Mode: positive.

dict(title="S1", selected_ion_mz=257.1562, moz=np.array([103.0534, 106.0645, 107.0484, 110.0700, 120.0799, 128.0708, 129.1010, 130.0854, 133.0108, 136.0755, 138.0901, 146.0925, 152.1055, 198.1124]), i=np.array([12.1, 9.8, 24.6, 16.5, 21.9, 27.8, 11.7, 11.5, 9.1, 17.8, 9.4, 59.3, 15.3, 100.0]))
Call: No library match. Formula candidates: C11H21N4O3+ (score 0.42, explains 83%). tR 150 s.

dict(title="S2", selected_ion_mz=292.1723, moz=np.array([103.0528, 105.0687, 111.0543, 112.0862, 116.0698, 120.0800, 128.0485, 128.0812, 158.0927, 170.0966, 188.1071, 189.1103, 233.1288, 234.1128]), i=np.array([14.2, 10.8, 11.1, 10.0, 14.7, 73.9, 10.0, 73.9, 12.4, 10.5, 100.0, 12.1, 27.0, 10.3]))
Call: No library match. Formula candidates: C13H26NO6+ (score 0.34, explains 73%). Low-mass fragments fit 116.0698 C5H10NO2+. tR 155 s.

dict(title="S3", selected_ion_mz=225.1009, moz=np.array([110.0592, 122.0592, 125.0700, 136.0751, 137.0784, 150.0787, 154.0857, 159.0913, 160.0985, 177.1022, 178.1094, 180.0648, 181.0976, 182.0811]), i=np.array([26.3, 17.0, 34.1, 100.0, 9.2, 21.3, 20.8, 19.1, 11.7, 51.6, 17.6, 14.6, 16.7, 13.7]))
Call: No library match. Formula candidates: C14H13N2O+ (score 0.70, explains 70%). The first would be C14H12N2O as [M+H]+. Assuming C14H13N2O+: main product ions: 159.0913 C10H11N2+, 136.0751 C8H10NO+, 125.0700 C6H9N2O+, 122.0592 C7H8NO+, 110.0592 C6H8NO+. tR 171 s.

dict(title="S4", selected_ion_mz=261.1187, moz=np.array([98.0588, 107.0482, 108.0516, 112.0859, 113.0700, 119.0484, 120.0798, 130.0854, 136.0752, 137.0774, 154.0732, 155.0809, 172.1082, 200.1279]), i=np.array([28.0, 100.0, 5.8, 8.2, 14.5, 10.7, 5.3, 6.8, 64.3, 5.2, 20.1, 17.1, 10.1, 8.4]), label=["C5H8NO+", "C7H7O+", "", "", "C5H9N2O+", "C8H7O+", "", "C6H12NO2+", "C8H10NO+", "", "", "C7H11N2O2+", "", ""])
Call: Likely cyclo(tyrosyl-prolyl), O=C1NC(Cc2ccc(O)cc2)C(=O)N2CCCC12 or a close isomer (C14H16N2O3, [M+H]+). (p = 0.85). tR 107 s.
Structure candidates for C14H16N2O3 [M+H]+, most likely first: 85% cyclo(tyrosyl-prolyl), O=C1NC(Cc2ccc(O)cc2)C(=O)N2CCCC12; 4% O=C1NC2CCCN(C2=O)C1Cc1ccc(O)cc1; 11% other

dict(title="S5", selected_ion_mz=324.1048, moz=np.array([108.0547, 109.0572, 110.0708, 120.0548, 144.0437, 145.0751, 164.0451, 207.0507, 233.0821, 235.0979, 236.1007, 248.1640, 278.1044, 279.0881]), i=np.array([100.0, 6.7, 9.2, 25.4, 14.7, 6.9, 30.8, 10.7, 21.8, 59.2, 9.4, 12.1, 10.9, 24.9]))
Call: Reads as calcium adduct ion (CaC15H24O3S+). (p = 0.56). tR 155 s.

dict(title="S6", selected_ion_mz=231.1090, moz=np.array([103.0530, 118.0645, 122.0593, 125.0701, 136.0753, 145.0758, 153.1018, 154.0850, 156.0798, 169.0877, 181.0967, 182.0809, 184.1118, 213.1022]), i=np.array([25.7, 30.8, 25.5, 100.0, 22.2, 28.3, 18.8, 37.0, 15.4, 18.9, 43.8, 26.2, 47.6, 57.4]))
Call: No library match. Formula candidates: C13H15N2O2+ (score 0.79, explains 100%). Assuming C13H15N2O2+: fragment formulas: 213.1022 C13H13N2O+, 181.0967 C9H13N2O2+, 156.0798 C11H10N+, 154.0850 C8H12NO2+, 145.0758 C9H9N2+, 136.0753 C8H10NO+, 125.0701 C6H9N2O+, 122.0593 C7H8NO+, 118.0645 C8H8N+, 103.0530 C8H7+. tR 173 s.

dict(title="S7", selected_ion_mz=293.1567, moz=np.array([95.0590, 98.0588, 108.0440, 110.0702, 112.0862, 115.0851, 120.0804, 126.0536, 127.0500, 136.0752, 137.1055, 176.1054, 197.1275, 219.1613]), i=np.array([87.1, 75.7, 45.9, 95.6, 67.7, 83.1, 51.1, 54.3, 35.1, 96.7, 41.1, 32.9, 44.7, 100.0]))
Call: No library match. Formula candidates: C14H21N4O3+ (score 0.18, explains 100%). Low-mass fragments fit 115.0851 C5H11N2O+. tR 132 s.

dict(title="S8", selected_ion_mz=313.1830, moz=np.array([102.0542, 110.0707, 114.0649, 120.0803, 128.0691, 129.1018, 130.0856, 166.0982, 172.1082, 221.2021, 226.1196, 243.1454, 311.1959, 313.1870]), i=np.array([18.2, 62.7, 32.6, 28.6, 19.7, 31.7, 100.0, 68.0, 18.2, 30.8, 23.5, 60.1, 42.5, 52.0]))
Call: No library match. No formula scored well. Low-mass fragments fit 102.0542 C4H8NO2+. tR 156 s.

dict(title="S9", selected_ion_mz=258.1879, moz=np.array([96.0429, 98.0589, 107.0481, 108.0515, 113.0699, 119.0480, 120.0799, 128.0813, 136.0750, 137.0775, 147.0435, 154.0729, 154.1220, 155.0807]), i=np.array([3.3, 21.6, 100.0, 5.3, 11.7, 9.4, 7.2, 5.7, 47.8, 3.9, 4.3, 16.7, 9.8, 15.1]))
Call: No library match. Formula candidates: C14H28NOS+ (score 0.16, explains 57%). tR 126 s.

dict(title="S10", selected_ion_mz=270.1879, moz=np.array([97.9673, 98.0589, 110.0593, 110.0701, 113.1063, 138.1269, 141.1019, 150.0912, 164.1070, 183.1492, 193.1339, 211.1444, 212.1474, 237.1342]), i=np.array([10.2, 59.5, 11.9, 11.8, 11.9, 11.9, 15.1, 20.0, 50.5, 62.4, 24.2, 100.0, 13.8, 10.2]), label=["", "C5H8NO+", "C6H8NO+", "C5H8N3+", "C6H13N2+", "C9H16N+", "C7H13N2O+", "C9H12NO+", "C10H14NO+", "C10H19N2O+", "C11H17N2O+", "C11H19N2O2+", "", ""])
Call: [M+H]+ of C12H23N5O2; a weak lead is cyclo(L-Leu-Arg), CC(C)CC1NC(=O)C(CCCNC(=N)N)NC1=O or something close to it. Class: Carboxylic acids and derivatives. (p = 0.56). tR 114 s.
Structure candidates for C12H23N5O2 [M+H]+, most likely first: 56% cyclo(L-Leu-Arg), CC(C)CC1NC(=O)C(CCCNC(=N)N)NC1=O; 5% CCC(C)C1NC(=O)C(CCCNC(=N)N)NC1=O (in silico); 39% other

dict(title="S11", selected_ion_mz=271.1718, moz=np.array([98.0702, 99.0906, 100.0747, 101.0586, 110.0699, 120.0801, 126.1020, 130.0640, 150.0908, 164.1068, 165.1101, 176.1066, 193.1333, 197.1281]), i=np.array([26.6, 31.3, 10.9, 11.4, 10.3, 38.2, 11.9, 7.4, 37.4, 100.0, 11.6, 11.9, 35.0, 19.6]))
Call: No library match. No formula scored well. Low-mass fragments fit 99.0906 C5H11N2+. tR 132 s.

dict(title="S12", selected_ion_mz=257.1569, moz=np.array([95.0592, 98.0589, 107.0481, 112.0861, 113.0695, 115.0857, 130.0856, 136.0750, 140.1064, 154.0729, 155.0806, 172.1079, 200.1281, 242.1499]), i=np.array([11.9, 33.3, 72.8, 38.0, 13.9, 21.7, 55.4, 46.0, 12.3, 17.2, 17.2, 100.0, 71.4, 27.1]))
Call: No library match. Formula candidates: C11H21N4O3+ (score 0.21, explains 95%). Low-mass fragments fit 115.0857 C5H11N2O+. tR 111 s.

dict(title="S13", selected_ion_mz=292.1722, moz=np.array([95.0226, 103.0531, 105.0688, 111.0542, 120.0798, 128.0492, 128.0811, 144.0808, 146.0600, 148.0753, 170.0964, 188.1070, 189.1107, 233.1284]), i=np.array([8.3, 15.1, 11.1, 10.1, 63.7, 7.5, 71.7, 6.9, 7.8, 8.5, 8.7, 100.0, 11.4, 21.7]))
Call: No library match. Formula candidates: C13H26NO6+ (score 0.48, explains 79%). tR 160 s.

dict(title="S14", selected_ion_mz=261.1189, moz=np.array([96.0430, 98.0588, 107.0481, 108.0516, 113.0699, 119.0485, 120.0800, 128.0811, 136.0750, 137.0779, 147.0437, 154.0734, 154.1224, 155.0806]), i=np.array([3.6, 26.6, 100.0, 6.6, 11.4, 9.6, 5.6, 6.6, 53.8, 4.3, 4.3, 18.3, 9.4, 14.9]), label=["", "C5H8NO+", "C7H7O+", "", "C5H9N2O+", "C8H7O+", "", "", "C8H10NO+", "", "C9H7O2+", "", "", "C7H11N2O2+"])
Call: Likely cyclo(tyrosyl-prolyl), O=C1NC(Cc2ccc(O)cc2)C(=O)N2CCCC12 or a close isomer (C14H16N2O3, [M+H]+). Class: Carboxylic acids and derivatives. (p = 0.86). tR 124 s.
Structure candidates for C14H16N2O3 [M+H]+, most likely first: 86% cyclo(tyrosyl-prolyl), O=C1NC(Cc2ccc(O)cc2)C(=O)N2CCCC12; 4% O=C1NC2CCCN(C2=O)C1Cc1ccc(O)cc1; 10% other

dict(title="S15", selected_ion_mz=261.1187, moz=np.array([96.0433, 98.0589, 107.0481, 108.0518, 113.0701, 119.0485, 120.0802, 128.0811, 136.0750, 137.0776, 147.0437, 154.0733, 154.1225, 155.0810]), i=np.array([3.6, 16.2, 100.0, 8.2, 13.4, 8.4, 4.3, 3.0, 52.1, 4.3, 3.6, 18.3, 3.2, 14.8]), label=["", "C5H8NO+", "C7H7O+", "", "C5H9N2O+", "C8H7O+", "", "", "C8H10NO+", "", "", "", "", "C7H11N2O2+"])
Call: Likely cyclo(tyrosyl-prolyl), O=C1NC(Cc2ccc(O)cc2)C(=O)N2CCCC12 or a close isomer (C14H16N2O3, [M+H]+). Class: Carboxylic acids and derivatives. (p = 0.87). tR 129 s.
Structure candidates for C14H16N2O3 [M+H]+, most likely first: 87% cyclo(tyrosyl-prolyl), O=C1NC(Cc2ccc(O)cc2)C(=O)N2CCCC12; 4% O=C1NC2CCCN(C2=O)C1Cc1ccc(O)cc1; 9% other

dict(title="S16", selected_ion_mz=261.1187, moz=np.array([98.0587, 107.0481, 108.0514, 113.0699, 119.0482, 120.0798, 128.0812, 136.0747, 137.0768, 147.0439, 154.0734, 154.1223, 155.0808, 199.1444]), i=np.array([28.0, 100.0, 6.5, 10.7, 9.4, 6.0, 11.9, 53.0, 3.7, 4.0, 16.4, 19.2, 13.1, 4.9]), label=["C5H8NO+", "C7H7O+", "", "C5H9N2O+", "C8H7O+", "", "", "C8H10NO+", "", "", "", "", "C7H11N2O2+", ""])
Call: Likely cyclo(tyrosyl-prolyl), O=C1NC(Cc2ccc(O)cc2)C(=O)N2CCCC12 or a close isomer (C14H16N2O3, [M+H]+). Class: Carboxylic acids and derivatives. (p = 0.85). tR 121 s.
Structure candidates for C14H16N2O3 [M+H]+, most likely first: 85% cyclo(tyrosyl-prolyl), O=C1NC(Cc2ccc(O)cc2)C(=O)N2CCCC12; 4% O=C1NC2CCCN(C2=O)C1Cc1ccc(O)cc1; 11% other

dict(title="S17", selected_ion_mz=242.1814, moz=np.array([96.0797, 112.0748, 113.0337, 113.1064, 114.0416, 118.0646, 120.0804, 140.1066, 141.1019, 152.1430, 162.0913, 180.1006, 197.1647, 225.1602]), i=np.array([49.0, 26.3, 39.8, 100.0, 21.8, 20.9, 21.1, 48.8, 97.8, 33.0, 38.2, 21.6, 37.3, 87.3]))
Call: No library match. No formula scored well. tR 101 s.

dict(title="S18", selected_ion_mz=411.2557, moz=np.array([116.0698, 171.1494, 199.1439, 213.1232, 214.1265]), i=np.array([22.1, 10.0, 3.1, 100.0, 8.8]), label=["C5H10NO2+", "C9H19N2O+", "", "C10H17N2O3+", ""])
Call: Likely CC(C)C(N)C(=O)NC(C(=O)N1CCCC1C(=O)N1CCCC1C(=O)O)C(C)C or a close isomer (C20H34N4O5, [M+H]+). Class: Polypeptides. (p = 0.78). tR 174 s.
Structure candidates for C20H34N4O5 [M+H]+, most likely first: 78% CC(C)C(N)C(=O)NC(C(=O)N1CCCC1C(=O)N1CCCC1C(=O)O)C(C)C; 22% other

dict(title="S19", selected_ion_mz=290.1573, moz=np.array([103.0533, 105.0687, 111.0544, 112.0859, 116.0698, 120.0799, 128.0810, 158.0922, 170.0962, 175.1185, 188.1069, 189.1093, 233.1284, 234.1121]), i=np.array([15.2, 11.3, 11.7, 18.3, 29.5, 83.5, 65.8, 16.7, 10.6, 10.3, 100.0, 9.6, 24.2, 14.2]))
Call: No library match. Formula candidates: C13H24NO6+ (score 0.53, explains 87%). The first would be C13H23NO6 as [M+H]+. Assuming C13H24NO6+: main product ions: 188.1069 C12H14NO+, 170.0962 C12H12N+, 116.0698 C5H10NO2+, 105.0687 C8H9+, 103.0533 C8H7+. tR 153 s.

dict(title="S20", selected_ion_mz=273.1874, moz=np.array([98.0593, 99.0903, 112.0860, 115.0858, 130.0856, 150.0910, 164.1070, 172.1080, 187.1190, 193.1338, 197.1283, 214.1437, 256.1657, 271.1764]), i=np.array([11.2, 11.2, 34.7, 13.6, 33.6, 10.7, 27.8, 100.0, 15.0, 13.7, 44.3, 34.8, 23.0, 15.1]), label=["C5H8NO+", "C5H11N2+", "C5H10N3+", "C5H11N2O+", "C6H12NO2+", "C9H12NO+", "C10H14NO+", "C7H14N3O2+", "C7H15N4O2+", "C11H17N2O+", "C10H17N2O2+", "C11H20NO3+", "C12H22N3O3+", ""])
Call: C12H25N4O3+; most likely C12H24N4O3 as [M+H]+. No structure assigned. (p = 0.71). tR 160 s.

dict(title="S21", selected_ion_mz=273.1872, moz=np.array([110.0699, 112.0861, 115.0857, 120.0799, 128.0701, 130.0855, 150.0907, 164.1069, 172.1079, 187.1187, 193.1338, 214.1435, 256.1655, 271.1766]), i=np.array([13.4, 43.0, 12.8, 37.2, 13.5, 47.9, 26.7, 67.2, 100.0, 25.3, 17.9, 43.6, 24.8, 17.7]), label=["C5H8N3+", "C5H10N3+", "C5H11N2O+", "", "C6H10NO2+", "C6H12NO2+", "C9H12NO+", "C10H14NO+", "C7H14N3O2+", "C7H15N4O2+", "C11H17N2O+", "C11H20NO3+", "C12H22N3O3+", ""])
Call: Best ion formula, uncertain: C12H25N4O3+. A better scan would help confirm this. (p = 0.61). tR 172 s.

dict(title="S22", selected_ion_mz=273.1878, moz=np.array([98.0701, 99.0905, 100.0743, 112.0860, 130.0857, 150.0912, 164.1071, 172.1080, 187.1189, 193.1340, 197.1283, 214.1439, 256.1653, 271.1763]), i=np.array([42.9, 24.6, 15.5, 42.5, 47.3, 22.0, 61.6, 100.0, 20.4, 25.6, 47.2, 40.9, 22.8, 21.2]), label=["C4H8N3+", "C5H11N2+", "C5H10NO+", "C5H10N3+", "C6H12NO2+", "C9H12NO+", "C10H14NO+", "C7H14N3O2+", "C7H15N4O2+", "C11H17N2O+", "C10H17N2O2+", "C11H20NO3+", "C12H22N3O3+", ""])
Call: Best ion formula, uncertain: C12H25N4O3+. (p = 0.74). tR 156 s.

dict(title="S23", selected_ion_mz=261.1188, moz=np.array([98.0590, 107.0482, 108.0518, 112.0860, 113.0697, 115.0862, 119.0482, 130.0857, 136.0751, 154.0731, 155.0807, 172.1079, 200.1284, 259.1772]), i=np.array([29.3, 100.0, 7.2, 14.1, 13.4, 5.2, 9.2, 12.3, 58.7, 19.1, 17.7, 20.3, 16.4, 7.5]), label=["C5H8NO+", "C7H7O+", "", "", "C5H9N2O+", "C5H11N2O+", "C8H7O+", "C6H12NO2+", "C8H10NO+", "", "C7H11N2O2+", "", "", ""])
Call: Likely cyclo(tyrosyl-prolyl), O=C1NC(Cc2ccc(O)cc2)C(=O)N2CCCC12 or a close isomer (C14H16N2O3, [M+H]+). Class: Carboxylic acids and derivatives. (p = 0.83). tR 102 s.
Structure candidates for C14H16N2O3 [M+H]+, most likely first: 83% cyclo(tyrosyl-prolyl), O=C1NC(Cc2ccc(O)cc2)C(=O)N2CCCC12; 4% O=C1NC2CCCN(C2=O)C1Cc1ccc(O)cc1; 13% other

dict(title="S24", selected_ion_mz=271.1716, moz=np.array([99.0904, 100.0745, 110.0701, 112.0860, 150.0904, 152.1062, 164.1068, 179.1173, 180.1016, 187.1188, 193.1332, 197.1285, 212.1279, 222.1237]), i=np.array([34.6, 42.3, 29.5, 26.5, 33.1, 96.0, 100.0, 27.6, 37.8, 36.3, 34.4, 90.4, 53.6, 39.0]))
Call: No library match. No formula scored well. Low-mass fragments fit 99.0904 C5H11N2+. tR 145 s.

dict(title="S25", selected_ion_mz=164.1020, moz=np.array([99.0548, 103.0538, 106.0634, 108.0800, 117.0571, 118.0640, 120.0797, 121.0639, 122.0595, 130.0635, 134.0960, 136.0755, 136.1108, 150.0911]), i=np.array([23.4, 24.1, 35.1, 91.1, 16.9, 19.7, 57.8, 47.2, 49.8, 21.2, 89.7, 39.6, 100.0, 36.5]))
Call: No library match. No formula scored well. tR 114 s.

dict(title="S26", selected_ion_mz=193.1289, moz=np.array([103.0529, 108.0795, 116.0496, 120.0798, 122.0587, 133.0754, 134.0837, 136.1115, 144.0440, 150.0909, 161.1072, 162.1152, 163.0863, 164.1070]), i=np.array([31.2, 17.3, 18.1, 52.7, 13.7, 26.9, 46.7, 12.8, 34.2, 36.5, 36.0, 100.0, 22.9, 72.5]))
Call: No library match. No formula scored well. tR 108 s.

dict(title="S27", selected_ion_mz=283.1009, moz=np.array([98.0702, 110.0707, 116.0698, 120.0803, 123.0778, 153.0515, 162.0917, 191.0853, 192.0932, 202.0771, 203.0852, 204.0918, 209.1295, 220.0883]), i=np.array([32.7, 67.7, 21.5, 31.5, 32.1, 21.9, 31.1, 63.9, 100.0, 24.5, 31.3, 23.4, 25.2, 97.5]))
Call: Composition C14H16N2NaO3+; not identified further. Another ion of the same compound would help confirm this. tR 103 s.

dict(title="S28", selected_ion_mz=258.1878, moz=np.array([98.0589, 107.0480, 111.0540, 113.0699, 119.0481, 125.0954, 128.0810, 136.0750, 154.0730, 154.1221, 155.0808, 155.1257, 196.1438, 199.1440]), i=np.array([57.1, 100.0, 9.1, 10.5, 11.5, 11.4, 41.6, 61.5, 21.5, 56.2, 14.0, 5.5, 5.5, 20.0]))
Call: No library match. Formula candidates: C14H28NOS+ (score 0.16, explains 54%). tR 135 s.

dict(title="S29", selected_ion_mz=205.0936, moz=np.array([103.0534, 117.0563, 118.0626, 120.0805, 121.0762, 132.0802, 135.0897, 138.0544, 149.0707, 149.1069, 177.1023, 178.1069, 190.0740, 205.0973]), i=np.array([20.5, 11.4, 14.5, 37.3, 31.1, 15.9, 11.3, 11.1, 16.4, 13.7, 77.9, 10.8, 16.1, 100.0]), label=["C8H7+", "", "C8H8N+", "", "C7H9N2+", "C9H10N+", "C8H11N2+", "C7H8NO2+", "C8H9N2O+", "C9H13N2+", "C10H13N2O+", "", "", "precursor"])
Call: C11H13N2O2+; most likely C11H12N2O2 as [M+H]+. No structure assigned. (p = 0.78). tR 127 s.

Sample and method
Organism or sample type: Photorhabdus or Xenorhabdus
Instrument: impact
Preparation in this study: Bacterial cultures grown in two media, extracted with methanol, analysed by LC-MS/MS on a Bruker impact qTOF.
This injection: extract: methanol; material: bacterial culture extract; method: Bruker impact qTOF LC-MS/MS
Dataset: PhotoXeno Thai screen
MassIVE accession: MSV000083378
